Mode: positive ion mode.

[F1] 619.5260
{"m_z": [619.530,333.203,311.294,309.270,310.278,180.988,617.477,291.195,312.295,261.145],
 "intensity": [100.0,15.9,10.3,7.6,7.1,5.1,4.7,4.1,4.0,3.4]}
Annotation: Tentative composition C39H71O5+. A better scan would help confirm this. Observed at 740 s.

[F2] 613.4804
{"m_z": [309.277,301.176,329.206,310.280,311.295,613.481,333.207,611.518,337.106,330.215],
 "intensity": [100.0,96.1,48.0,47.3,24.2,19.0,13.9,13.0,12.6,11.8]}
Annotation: Tentative composition C39H65O5+. A better scan would help confirm this. Some main peaks are unassigned, so the spectrum may be mixed. Observed at 717 s.

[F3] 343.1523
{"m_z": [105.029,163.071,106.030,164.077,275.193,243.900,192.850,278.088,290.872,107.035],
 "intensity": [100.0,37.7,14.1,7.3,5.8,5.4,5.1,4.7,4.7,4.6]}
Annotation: Composition C20H23O5+; not identified further. Some main peaks are unassigned, so the spectrum may be mixed. Observed at 820 s.

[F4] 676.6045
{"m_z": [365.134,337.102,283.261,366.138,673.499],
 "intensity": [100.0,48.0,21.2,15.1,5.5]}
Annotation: Tentative composition C39H82NO7+. Observed at 724 s.

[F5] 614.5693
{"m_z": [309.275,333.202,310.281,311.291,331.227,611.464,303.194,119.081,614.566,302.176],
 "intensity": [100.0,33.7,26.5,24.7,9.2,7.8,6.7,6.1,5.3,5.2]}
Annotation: Tentative composition C37H76NO5+. A better scan would help confirm this. Some main peaks are unassigned, so the spectrum may be mixed. Observed at 732 s.

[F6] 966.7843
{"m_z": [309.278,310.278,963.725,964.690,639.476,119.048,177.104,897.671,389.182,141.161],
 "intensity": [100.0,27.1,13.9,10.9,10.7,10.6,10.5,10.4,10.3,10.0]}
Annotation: Tentatively the lipid PA 54:4 (C57H105O8P, [M+NH4]+). Confidence 0.58. Observed at 781 s.
Fragment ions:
639.476 C37H68O6P+
309.278 C20H37O2+

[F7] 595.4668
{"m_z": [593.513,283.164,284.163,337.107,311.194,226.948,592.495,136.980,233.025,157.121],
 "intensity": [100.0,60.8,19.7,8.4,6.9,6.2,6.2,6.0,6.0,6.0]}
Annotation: Tentative composition C39H63O4+. A better scan would help confirm this. Some main peaks are unassigned, so the spectrum may be mixed. Observed at 768 s.

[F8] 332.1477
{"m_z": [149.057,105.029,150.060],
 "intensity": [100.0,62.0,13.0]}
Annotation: Composition C18H22NO5+; not identified further. A better scan would help confirm this. Some main peaks are unassigned, so the spectrum may be mixed. Observed at 788 s.

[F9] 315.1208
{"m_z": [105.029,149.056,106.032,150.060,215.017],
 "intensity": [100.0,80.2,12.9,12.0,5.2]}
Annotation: Composition C18H19O5+; not identified further. Some main peaks are unassigned, so the spectrum may be mixed. Observed at 818 s.

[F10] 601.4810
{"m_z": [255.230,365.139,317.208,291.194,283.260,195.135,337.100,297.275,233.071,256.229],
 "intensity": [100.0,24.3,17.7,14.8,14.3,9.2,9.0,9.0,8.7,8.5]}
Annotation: Tentative composition C38H65O5+. A better scan would help confirm this. Observed at 767 s.

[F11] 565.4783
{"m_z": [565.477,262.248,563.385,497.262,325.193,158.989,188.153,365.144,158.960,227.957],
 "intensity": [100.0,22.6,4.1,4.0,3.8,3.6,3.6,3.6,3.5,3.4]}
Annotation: Tentative composition C33H66NaO5+. Another ion of the same compound would help confirm this. Observed at 779 s.

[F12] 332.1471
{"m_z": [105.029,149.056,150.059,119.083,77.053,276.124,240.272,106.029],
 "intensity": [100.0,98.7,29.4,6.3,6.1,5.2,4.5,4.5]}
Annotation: Tentative composition C18H22NO5+. A better scan would help confirm this. Some main peaks are unassigned, so the spectrum may be mixed. Observed at 736 s.

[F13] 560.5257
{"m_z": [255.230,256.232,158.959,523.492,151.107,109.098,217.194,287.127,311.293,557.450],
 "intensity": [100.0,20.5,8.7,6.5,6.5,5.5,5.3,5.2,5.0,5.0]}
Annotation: C33H70NO5+; most likely C33H66O5 as [M+NH4]+. No structure assigned. A better scan would help confirm this. Confidence 0.81. Observed at 774 s.
Fragment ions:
255.230 C16H31O2+
217.194 C16H25+

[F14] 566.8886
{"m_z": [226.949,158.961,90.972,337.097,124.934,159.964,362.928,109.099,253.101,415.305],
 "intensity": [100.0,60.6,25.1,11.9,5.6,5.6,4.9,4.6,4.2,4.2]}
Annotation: Reads as inorganic or metal-containing ion. Confidence 0.80. Observed at 797 s.

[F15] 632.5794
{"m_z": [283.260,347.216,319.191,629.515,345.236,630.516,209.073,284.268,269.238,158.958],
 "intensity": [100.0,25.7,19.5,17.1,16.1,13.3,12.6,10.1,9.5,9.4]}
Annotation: Composition C37H78NO6+; not identified further. A better scan would help confirm this. Observed at 749 s.

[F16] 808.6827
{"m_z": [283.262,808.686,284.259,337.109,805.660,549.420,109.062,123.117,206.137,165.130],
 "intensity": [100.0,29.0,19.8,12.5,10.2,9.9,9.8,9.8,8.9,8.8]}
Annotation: Small ions: 123.117 C9H15+. Observed at 781 s.

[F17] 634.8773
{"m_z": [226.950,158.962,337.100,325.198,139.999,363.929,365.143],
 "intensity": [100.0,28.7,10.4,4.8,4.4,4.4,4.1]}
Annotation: Reads as inorganic or metal-containing ion. Confidence 0.80. Observed at 797 s.

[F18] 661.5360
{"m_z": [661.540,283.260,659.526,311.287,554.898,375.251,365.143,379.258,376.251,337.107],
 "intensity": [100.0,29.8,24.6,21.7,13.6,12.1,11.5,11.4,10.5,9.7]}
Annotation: Tentative composition C39H74NaO6+. A better scan would help confirm this. Observed at 774 s.

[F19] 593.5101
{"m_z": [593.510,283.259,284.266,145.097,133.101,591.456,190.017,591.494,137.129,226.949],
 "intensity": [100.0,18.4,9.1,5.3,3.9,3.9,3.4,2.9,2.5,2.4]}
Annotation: Tentative composition C35H70NaO5+. Another ion of the same compound would help confirm this. Observed at 734 s.

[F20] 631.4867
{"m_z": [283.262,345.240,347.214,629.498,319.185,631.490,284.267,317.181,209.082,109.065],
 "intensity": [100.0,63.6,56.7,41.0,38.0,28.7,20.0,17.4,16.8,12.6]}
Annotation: Tentative composition C37H68NaO6+. Another ion of the same compound would help confirm this. Observed at 750 s.

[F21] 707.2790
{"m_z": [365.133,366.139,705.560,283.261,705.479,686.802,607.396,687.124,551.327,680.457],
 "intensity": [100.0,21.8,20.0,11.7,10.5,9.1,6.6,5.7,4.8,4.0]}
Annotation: Tentative composition C40H44NaO10+. A better scan would help confirm this. Confidence 0.78. Observed at 768 s.
Fragment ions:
365.133 C29H17+

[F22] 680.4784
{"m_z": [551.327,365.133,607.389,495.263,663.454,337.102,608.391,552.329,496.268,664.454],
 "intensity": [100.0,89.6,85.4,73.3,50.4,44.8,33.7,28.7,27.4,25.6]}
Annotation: Tentative composition C42H67NO4P+. A better scan would help confirm this. Observed at 754 s.

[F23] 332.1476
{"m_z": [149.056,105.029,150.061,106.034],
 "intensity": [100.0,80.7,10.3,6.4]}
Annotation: Composition C18H22NO5+; not identified further. A better scan would help confirm this. Some main peaks are unassigned, so the spectrum may be mixed. Observed at 818 s.

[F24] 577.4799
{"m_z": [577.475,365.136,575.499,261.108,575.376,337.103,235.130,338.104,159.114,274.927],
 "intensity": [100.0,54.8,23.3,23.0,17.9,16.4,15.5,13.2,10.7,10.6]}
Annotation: Tentative composition C34H66NaO5+. Another ion of the same compound would help confirm this. Observed at 749 s.

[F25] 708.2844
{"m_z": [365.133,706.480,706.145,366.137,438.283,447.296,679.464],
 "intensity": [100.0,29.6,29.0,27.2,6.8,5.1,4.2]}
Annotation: Tentative composition C40H44NaO10+. The selected precursor is its M+1 isotope peak. Confidence 0.59. Observed at 792 s.

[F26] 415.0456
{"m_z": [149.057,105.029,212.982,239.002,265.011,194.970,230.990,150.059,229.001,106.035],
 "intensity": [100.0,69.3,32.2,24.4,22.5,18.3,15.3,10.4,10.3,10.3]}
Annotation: Tentative composition C15H16ClN4O6S+. Confidence 0.63. Observed at 816 s.
Fragment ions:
265.011 C10H6ClN4O3+
230.990 C12H6ClNS+•
229.001 C8H6ClN2O4+
212.982 C8H4ClNO4+•
105.029 C2H5N2O3+

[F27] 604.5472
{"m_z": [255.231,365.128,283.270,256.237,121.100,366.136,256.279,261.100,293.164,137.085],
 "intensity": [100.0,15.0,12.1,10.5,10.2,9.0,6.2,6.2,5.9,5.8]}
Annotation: Small ions: 121.100 C9H13+. Formula candidates: C35H74NO6+ (34% of fragment height). Observed at 750 s.

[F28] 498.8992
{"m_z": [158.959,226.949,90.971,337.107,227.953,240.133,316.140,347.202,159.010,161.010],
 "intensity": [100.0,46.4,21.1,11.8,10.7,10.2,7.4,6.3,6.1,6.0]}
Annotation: Reads as inorganic or metal-containing ion. Confidence 0.80. Observed at 797 s.

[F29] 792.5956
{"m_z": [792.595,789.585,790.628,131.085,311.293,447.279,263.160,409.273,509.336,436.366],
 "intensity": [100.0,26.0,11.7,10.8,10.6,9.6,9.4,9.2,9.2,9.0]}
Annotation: Composition C44H83NNaO9+; not identified further. Another ion of the same compound would help confirm this. Observed at 735 s.

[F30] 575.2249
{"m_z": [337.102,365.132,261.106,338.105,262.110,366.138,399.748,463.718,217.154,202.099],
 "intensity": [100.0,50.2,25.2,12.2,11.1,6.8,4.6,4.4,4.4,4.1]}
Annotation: Tentative composition C31H36NaO9+. A better scan would help confirm this. Observed at 813 s.

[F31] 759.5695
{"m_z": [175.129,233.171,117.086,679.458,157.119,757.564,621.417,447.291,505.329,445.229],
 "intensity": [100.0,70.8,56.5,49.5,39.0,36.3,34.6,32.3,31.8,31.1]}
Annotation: Tentative composition C44H80NaO8+. Another ion of the same compound would help confirm this. Some main peaks are unassigned, so the spectrum may be mixed. Observed at 746 s.

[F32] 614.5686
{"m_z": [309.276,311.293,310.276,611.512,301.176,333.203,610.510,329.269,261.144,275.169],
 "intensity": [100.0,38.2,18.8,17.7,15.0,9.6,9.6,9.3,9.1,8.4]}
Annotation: Tentative composition C37H76NO5+. Observed at 764 s.

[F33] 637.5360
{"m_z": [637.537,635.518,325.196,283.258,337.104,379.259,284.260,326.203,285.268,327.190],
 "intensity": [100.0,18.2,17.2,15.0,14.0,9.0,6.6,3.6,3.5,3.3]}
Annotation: Tentative composition C39H73O6+. A better scan would help confirm this. Observed at 725 s.

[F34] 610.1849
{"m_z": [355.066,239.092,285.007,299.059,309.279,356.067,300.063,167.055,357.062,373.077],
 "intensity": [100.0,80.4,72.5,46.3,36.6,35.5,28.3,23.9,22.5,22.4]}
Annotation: Reads as siloxane background ion. A better scan would help confirm this. Confidence 0.92. Observed at 736 s.

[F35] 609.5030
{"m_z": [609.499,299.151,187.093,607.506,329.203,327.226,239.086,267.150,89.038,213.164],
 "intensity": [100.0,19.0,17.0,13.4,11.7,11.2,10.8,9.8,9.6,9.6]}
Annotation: Small ions: 89.038 C7H5+. Observed at 746 s.

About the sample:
Species: Homo sapiens
MS platform: maXis
Study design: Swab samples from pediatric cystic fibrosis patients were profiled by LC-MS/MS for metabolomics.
Method: maXis LC-MS/MS
Clinical group: pediatric cystic fibrosis
Title: Pediatric CF samples
Tags: Cystic fibrosis, pediatric
